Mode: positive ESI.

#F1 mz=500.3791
97.065	5	C6H9O+
99.081	4	C6H11O+
115.076	12	C6H11O2+
117.091	100	C6H13O2+
123.081	5
126.022	6
175.133	44	C9H19O3+
233.175	17	C12H25O4+
464.283	13
483.353	7	C24H51O9+ loss of NH3
-> [M+NH4]+ of C24H50O9; probably PPG (8), CC(O)COC(C)COC(C)COC(C)COC(C)COC(C)COC(C)COC(C)CO or a near isomer. (p = 0.82). Observed at 461 s.
Ranked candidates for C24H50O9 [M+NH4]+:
- PPG (8), CC(O)COC(C)COC(C)COC(C)COC(C)COC(C)COC(C)COC(C)CO (21%)
- not listed (79%)

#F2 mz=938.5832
79.055	47	C6H7+
81.070	100	C6H9+
91.055	51	C7H7+
93.070	55	C7H9+
95.050	58	C6H7O+
107.086	51	C8H11+
109.065	100	C7H9O+
121.065	68	C8H9O+
149.096	57	C10H13O+
163.112	62	C11H15O+
-> Likely formula C50H80O15 ([M+NH4]+, ion C50H84NO15+). (p = 0.82). Observed at 533 s.

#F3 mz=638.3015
87.045	27	C4H7O2+
155.070	100	C8H11O3+
173.081	15	C8H13O4+
191.091	8	C8H15O5+
241.107	10	C12H17O5+
259.117	24	C12H19O6+
277.129	5	C12H21O7+
345.154	15	C16H25O8+
363.165	5	C16H27O9+
431.190	5
-> Likely CC(O)CC(=O)OC(C)CC(=O)OC(C)CC(=O)OC(C)CC(=O)OC(C)CC(=O)OC(C)CC(=O)OC(C)CC(=O)O (C28H44O15, [M+NH4]+). (p = 0.73). Observed at 525 s.
Ranked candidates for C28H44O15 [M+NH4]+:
- CC(O)CC(=O)OC(C)CC(=O)OC(C)CC(=O)OC(C)CC(=O)OC(C)CC(=O)OC(C)CC(=O)OC(C)CC(=O)O (73%)
- not listed (27%)

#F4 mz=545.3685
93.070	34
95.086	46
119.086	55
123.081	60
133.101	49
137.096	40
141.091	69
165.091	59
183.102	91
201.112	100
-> Tentative formulas, best first: C29H53O9+ 0.86. The first would be C29H52O9 as [M+H]+. Assuming C29H53O9+: fragment formulas: 201.112 C10H17O4+, 183.102 C10H15O3+, 165.091 C10H13O2+, 141.091 C8H13O2+, 119.086 C9H11+, 95.086 C7H11+, 93.070 C7H9+. Observed at 517 s.

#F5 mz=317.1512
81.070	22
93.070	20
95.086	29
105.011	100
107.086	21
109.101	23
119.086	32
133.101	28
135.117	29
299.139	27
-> Tentative formulas, best first: C15H26O5P+ 0.36. By mass alone: 119.086 C9H11+, 109.101 C8H13+, 107.086 C8H11+, 95.086 C7H11+, 93.070 C7H9+. Observed at 551 s.

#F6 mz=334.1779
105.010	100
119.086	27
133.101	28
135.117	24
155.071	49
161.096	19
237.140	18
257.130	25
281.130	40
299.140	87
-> Probably not a sample metabolite as such: calcium adduct ion, CaC13H30N2O5+. (p = 0.54). Observed at 551 s.

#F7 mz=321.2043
95.086	8	C7H11+
107.086	7	C8H11+
109.102	9	C8H13+
119.086	8	C9H11+
121.101	8
123.081	14
133.101	5
151.112	12	C10H15O+
303.195	7
321.203	100	C17H30NaO4+ (precursor)
-> Tentative composition C17H30NaO4+. (p = 0.59). Observed at 542 s.

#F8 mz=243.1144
109.101	82	C8H13+
143.026	100	C7H8ClO+
147.080	13	C10H11O+ loss of C3H9ClO
147.117	19
165.046	14	C10H10Cl+ loss of C3H10O2
169.041	30	C9H10ClO+ loss of C4H10O
171.117	34	C13H15+ loss of H5ClO2
189.127	34	C13H17O+ loss of H3ClO
207.093	21	C13H16Cl+ loss of 2 H2O
225.104	21	C13H18ClO+ loss of H2O
-> Likely formula C13H19ClO2 ([M+H]+, ion C13H20ClO2+). (p = 0.87). Observed at 487 s.

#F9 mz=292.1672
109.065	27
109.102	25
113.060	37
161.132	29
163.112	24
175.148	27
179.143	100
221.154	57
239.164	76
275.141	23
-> Mass differences fit NH3 to 275.141. By mass alone: 163.112 C11H15O+, 161.132 C12H17+, 113.060 C6H9O2+, 109.102 C8H13+, 109.065 C7H9O+. Observed at 542 s.

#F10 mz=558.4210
97.065	5	C6H9O+
99.081	4	C6H11O+
101.096	3
115.076	14	C6H11O2+
117.091	100	C6H13O2+
123.081	4
175.133	42	C9H19O3+
233.175	15	C12H25O4+
291.216	4
541.395	4
-> [M+NH4]+ of C27H56O10; best candidate, uncertain: PPG (9), CC(O)COC(C)COC(C)COC(C)COC(C)COC(C)COC(C)COC(C)COC(C)CO. Class: Organooxygen compounds. (p = 0.65). Observed at 503 s.
Ranked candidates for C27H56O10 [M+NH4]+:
- PPG (9), CC(O)COC(C)COC(C)COC(C)COC(C)COC(C)COC(C)COC(C)COC(C)CO (65%)
- not listed (35%)

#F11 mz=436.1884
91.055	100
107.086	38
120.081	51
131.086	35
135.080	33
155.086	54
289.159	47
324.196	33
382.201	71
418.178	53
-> Mass differences fit H2O to 418.178. By mass alone: 155.086 C12H11+, 135.080 C9H11O+, 131.086 C10H11+, 120.081 C8H10N+, 107.086 C8H11+, 91.055 C7H7+. Commonly read as 120.081 (phenylalanine immonium), 91.055 (benzyl or tropylium), though other structures fit. Observed at 479 s.

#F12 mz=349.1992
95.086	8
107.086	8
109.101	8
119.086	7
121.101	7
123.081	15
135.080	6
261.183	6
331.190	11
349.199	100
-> Mass differences fit H2O to 331.190. By mass alone: 135.080 C9H11O+, 119.086 C9H11+, 109.101 C8H13+, 107.086 C8H11+, 95.086 C7H11+. Observed at 524 s.

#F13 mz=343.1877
81.070	80	C6H9+
83.086	52	C6H11+
93.070	57	C7H9+
95.086	100	C7H11+
107.086	57	C8H11+
109.102	73	C8H13+
119.086	50	C9H11+
121.101	98
123.081	58
135.117	51
-> Tentative composition C14H32O7P+. This scan alone may not settle the call. (p = 0.72). Observed at 501 s.
Ranked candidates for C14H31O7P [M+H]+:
- bis(2-butoxyethyl) 2-hydroxyethyl phosphate, CCCCOCCOP(=O)(OCCO)OCCOCCCC (28%)
- not listed (72%)

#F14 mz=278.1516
99.045	44	C5H7O2+
107.086	30	C8H11+
109.065	35	C7H9O+
147.117	44
165.127	61	C11H17O+
167.107	47	C10H15O2+
189.127	39
207.138	100
225.148	60
261.125	32	C13H22ClO3+ loss of NH3
-> Tentative composition C13H25ClNO3+. (p = 0.59). Observed at 485 s.

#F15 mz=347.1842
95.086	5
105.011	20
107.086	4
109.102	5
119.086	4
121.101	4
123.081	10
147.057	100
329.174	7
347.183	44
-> Ion formula C20H27O5+; adduct and structure open. Some main peaks are unassigned, so the spectrum may be mixed. Observed at 478 s.

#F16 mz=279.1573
95.086	11	C7H11+
107.086	10	C8H11+
109.065	8	C7H9O+
109.101	11	C8H13+
119.086	8	C9H11+
121.101	12
123.081	22
137.096	8
261.149	12
279.157	100	C14H24NaO4+ (precursor)
-> Tentative composition C14H24NaO4+. This ion alone may not settle the call. (p = 0.58). Observed at 473 s.

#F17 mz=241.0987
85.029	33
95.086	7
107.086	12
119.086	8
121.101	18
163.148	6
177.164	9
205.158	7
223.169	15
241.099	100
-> By mass alone: 119.086 C9H11+, 107.086 C8H11+, 95.086 C7H11+, 85.029 C4H5O2+. Observed at 515 s.

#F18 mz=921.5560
79.055	45	C6H7+
81.071	100	C6H9+
91.055	45	C7H7+
93.070	57	C7H9+
95.050	62	C6H7O+
107.086	46	C8H11+
109.065	96	C7H9O+
121.065	68	C8H9O+
149.096	55	C10H13O+
163.112	50	C11H15O+
-> Tentative composition C50H81O15+. (p = 0.55). Observed at 538 s.

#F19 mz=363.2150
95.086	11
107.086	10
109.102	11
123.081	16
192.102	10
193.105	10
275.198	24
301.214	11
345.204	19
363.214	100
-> By mass alone: 109.102 C8H13+, 107.086 C8H11+, 95.086 C7H11+. Observed at 550 s.

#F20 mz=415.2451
81.070	25	C6H9+
83.086	36	C6H11+
98.985	61	H4O4P+
101.096	33	C6H13O+
125.000	28	C2H6O4P+
143.010	100	C2H8O5P+
199.073	94	C6H16O5P+
243.099	98	C8H20O6P+
297.146	48	C12H26O6P+
299.162	27	C12H28O6P+
-> [M+H]+ of C18H39O8P; best candidate, uncertain: bis(2-butoxyethyl) 2-(3-hydroxybutoxy)ethyl phosphate, CCCCOCCOP(=O)(OCCOCCCC)OCCOCCC(C)O. Class: Organic phosphoric acids and derivatives. (p = 0.56). Observed at 539 s.
Ranked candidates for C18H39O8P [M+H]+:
- bis(2-butoxyethyl) 2-(3-hydroxybutoxy)ethyl phosphate, CCCCOCCOP(=O)(OCCOCCCC)OCCOCCC(C)O (56%)
- bis(2-butoxyethyl) 2-(4-hydroxybutoxy)ethyl phosphate, CCCCOCCOP(=O)(OCCOCCCC)OCCOCCCCO (10%)
- bis(2-butoxyethyl) 2-(1-hydroxybutoxy)ethyl phosphate, CCCCOCCOP(=O)(OCCOCCCC)OCCOC(O)CCC (5%)
- bis(2-butoxyethyl) 2-(2-hydroxybutoxy)ethyl phosphate, CCCCOCCOP(=O)(OCCOCCCC)OCCOCC(O)CC (in silico) (4%)
- not listed (25%)

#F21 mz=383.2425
95.086	16	C7H11+
97.065	15	C6H9O+
101.060	20	C5H9O2+
109.065	36	C7H9O+
109.101	20	C8H13+
121.101	56
123.081	100
139.112	18	C9H15O+
169.086	69	C9H13O3+
267.159	19	C15H23O4+
-> Likely formula C21H34O6 ([M+H]+, ion C21H35O6+). (p = 0.85). Observed at 538 s.

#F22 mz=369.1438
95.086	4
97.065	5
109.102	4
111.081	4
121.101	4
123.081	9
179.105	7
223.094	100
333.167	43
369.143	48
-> Mass differences fit HCl to 333.167. By mass alone: 97.065 C6H9O+. Observed at 479 s.

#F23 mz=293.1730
99.044	14	C5H7O2+
107.086	11	C8H11+
109.102	11	C8H13+
119.086	11	C9H11+
123.081	29
147.080	10	C10H11O+
179.107	11	C11H15O2+
205.156	25	C12H22NaO+ loss of C3H4O3
275.163	28	C15H24NaO3+ loss of H2O
293.172	100	C15H26NaO4+ (precursor)
-> Tentative composition C15H26NaO4+. This scan alone may not settle the call. (p = 0.67). Observed at 460 s.

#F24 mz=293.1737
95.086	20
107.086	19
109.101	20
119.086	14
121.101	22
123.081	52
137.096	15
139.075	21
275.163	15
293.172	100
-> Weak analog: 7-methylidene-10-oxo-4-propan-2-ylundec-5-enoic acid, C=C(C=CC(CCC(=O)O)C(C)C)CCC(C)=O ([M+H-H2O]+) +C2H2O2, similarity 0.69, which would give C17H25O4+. Tentative formulas, best first: C17H25O4+ 0.87. The first would be C17H24O4 as [M+H]+. Assuming C17H25O4+: assigned ions: 139.075 C8H11O2+, 119.086 C9H11+, 109.101 C8H13+, 107.086 C8H11+, 95.086 C7H11+. Mass differences fit H2O to 275.163. Observed at 523 s.

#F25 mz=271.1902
95.086	46	C7H11+
99.044	34	C5H7O2+
111.081	40	C7H11O+
119.086	44	C9H11+
137.096	33
189.164	88	C14H21+ loss of CH6O4
207.174	62	C14H23O+ loss of CH2O2 + H2O
217.159	36	C15H21O+ loss of 3 H2O
235.169	100	C15H23O2+ loss of 2 H2O
271.191	51	C15H27O4+ (precursor)
-> Likely formula C15H26O4 ([M+H]+, ion C15H27O4+). (p = 0.83). Observed at 516 s.

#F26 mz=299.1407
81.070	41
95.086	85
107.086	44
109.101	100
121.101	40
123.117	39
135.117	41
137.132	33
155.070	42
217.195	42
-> Tentative formulas, best first: C15H24O4P+ 0.43. By mass alone: 155.070 C8H11O3+, 137.132 C10H17+, 123.117 C9H15+, 109.101 C8H13+, 107.086 C8H11+, 95.086 C7H11+, 81.070 C6H9+. Observed at 551 s.

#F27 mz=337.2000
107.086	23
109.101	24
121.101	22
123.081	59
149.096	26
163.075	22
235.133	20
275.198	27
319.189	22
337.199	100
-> Mass differences fit H2O to 319.189. By mass alone: 149.096 C10H13O+, 109.101 C8H13+, 107.086 C8H11+. Observed at 478 s.

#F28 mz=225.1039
109.101	100	C8H13+
143.026	87	C7H8ClO+ loss of C6H10
147.117	29
156.093	28
165.046	24	C10H10Cl+ loss of C3H8O
169.041	31	C9H10ClO+ loss of C4H8
171.117	73	C13H15+ loss of H3ClO
189.127	46	C13H17O+ loss of HCl
207.093	33	C13H16Cl+ loss of H2O
225.104	32	C13H18ClO+ (precursor)
-> Likely formula C13H17ClO ([M+H]+, ion C13H18ClO+). (p = 0.79). Observed at 493 s.

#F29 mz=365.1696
95.086	10	C7H11+
105.011	16
121.101	12
123.081	20
146.982	37	C2H5NaO4P+
147.057	87
148.060	61
247.070	25	C8H17NaO5P+
265.081	36	C8H19NaO6P+
365.170	100	C14H31NaO7P+ (precursor)
-> Likely formula C14H31O7P ([M+Na]+, ion C14H31NaO7P+). This scan alone may not settle the call. (p = 0.78). Observed at 492 s.
Ranked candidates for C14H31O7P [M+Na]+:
- bis(2-butoxyethyl) 2-hydroxyethyl phosphate, CCCCOCCOP(=O)(OCCO)OCCOCCCC (15%)
- not listed (85%)

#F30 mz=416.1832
107.086	19	C8H11+
123.081	19
125.096	16	C8H13O+
259.133	16
261.112	12
285.149	14	C18H21O3+
287.128	44	C17H19O4+
303.159	18	C18H23O4+
345.170	26	C17H28ClNO4+•
381.146	100	C20H26ClO5+ loss of H2O + NH3
-> Tentative composition C20H31ClNO6+. This ion alone may not settle the call. (p = 0.80). Observed at 459 s.

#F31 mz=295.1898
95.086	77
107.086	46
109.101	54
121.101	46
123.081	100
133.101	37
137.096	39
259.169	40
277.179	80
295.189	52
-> Mass differences fit H2O to 277.179, 2 H2O to 259.169. By mass alone: 109.101 C8H13+, 107.086 C8H11+, 95.086 C7H11+. Observed at 491 s.

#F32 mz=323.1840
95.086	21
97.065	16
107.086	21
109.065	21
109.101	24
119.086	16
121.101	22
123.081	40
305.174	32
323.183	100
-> Tentative formulas, best first: C17H24N4NaO+ 0.09. Mass differences fit H2O to 305.174. By mass alone: 119.086 C9H11+, 109.101 C8H13+, 109.065 C7H9O+, 107.086 C8H11+, 97.065 C6H9O+, 95.086 C7H11+. Observed at 488 s.

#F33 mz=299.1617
83.086	22	C6H11+
95.086	26	C7H11+
98.985	100	H4O4P+
107.086	24	C8H11+
109.102	34	C8H13+
121.101	29
123.081	39
143.010	91	C2H8O5P+
241.143	30
243.099	24	C8H20O6P+ loss of C4H8
-> Tentatively Bis(2-butoxyethyl) hydrogen phosphate, CCCCOCCOP(=O)(O)OCCOCCCC or a related isomer (C12H27O6P, [M+H]+). (p = 0.52). Observed at 461 s.
Ranked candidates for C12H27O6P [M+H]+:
- Bis(2-butoxyethyl) hydrogen phosphate, CCCCOCCOP(=O)(O)OCCOCCCC (14%)
- not listed (86%)

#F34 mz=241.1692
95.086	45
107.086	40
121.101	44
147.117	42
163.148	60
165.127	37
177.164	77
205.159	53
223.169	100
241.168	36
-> By mass alone: 163.148 C12H19+, 107.086 C8H11+, 95.086 C7H11+. Observed at 510 s.

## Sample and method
Source given for the study: environmental samples
Instrument: Q Exactive
Extract: PPL solid-phase extraction
Material: seawater dissolved organic matter
Title: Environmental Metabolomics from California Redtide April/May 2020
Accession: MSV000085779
